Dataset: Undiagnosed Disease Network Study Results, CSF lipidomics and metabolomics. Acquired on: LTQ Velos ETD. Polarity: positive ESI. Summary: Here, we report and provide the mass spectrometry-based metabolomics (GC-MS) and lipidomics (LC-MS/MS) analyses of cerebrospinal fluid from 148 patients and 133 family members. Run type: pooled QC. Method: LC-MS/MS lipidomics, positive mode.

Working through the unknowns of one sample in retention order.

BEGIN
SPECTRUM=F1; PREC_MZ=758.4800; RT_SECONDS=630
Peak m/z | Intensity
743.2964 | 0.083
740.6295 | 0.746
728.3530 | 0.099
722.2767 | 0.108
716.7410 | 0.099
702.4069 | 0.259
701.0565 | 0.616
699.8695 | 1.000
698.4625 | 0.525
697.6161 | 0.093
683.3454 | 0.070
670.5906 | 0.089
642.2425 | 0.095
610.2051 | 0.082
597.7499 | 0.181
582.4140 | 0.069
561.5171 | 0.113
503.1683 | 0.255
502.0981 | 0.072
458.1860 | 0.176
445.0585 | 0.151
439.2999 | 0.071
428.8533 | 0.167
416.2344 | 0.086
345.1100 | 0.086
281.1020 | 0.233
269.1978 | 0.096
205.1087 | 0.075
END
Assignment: Best ion formula, uncertain: C44H64N5O6+. Another ion of the same compound would help confirm this.

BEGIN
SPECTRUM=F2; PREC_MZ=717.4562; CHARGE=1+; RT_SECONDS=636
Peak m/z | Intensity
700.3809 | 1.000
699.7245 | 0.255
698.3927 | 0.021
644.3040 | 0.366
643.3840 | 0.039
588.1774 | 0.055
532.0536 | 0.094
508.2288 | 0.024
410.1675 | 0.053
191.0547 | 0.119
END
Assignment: Best ion formula, uncertain: C42H61N4O6+. A better scan would help confirm this. Much of the strong signal is not assigned to this ion.

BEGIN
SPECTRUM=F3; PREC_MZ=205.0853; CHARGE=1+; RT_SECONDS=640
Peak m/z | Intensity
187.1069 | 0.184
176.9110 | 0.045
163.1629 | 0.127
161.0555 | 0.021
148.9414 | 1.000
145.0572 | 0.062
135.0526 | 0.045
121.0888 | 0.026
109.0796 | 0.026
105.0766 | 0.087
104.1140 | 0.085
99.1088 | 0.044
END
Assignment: Best ion formula, uncertain: C12H13O3+. A better scan would help confirm this. Much of the strong signal is not assigned to this ion.
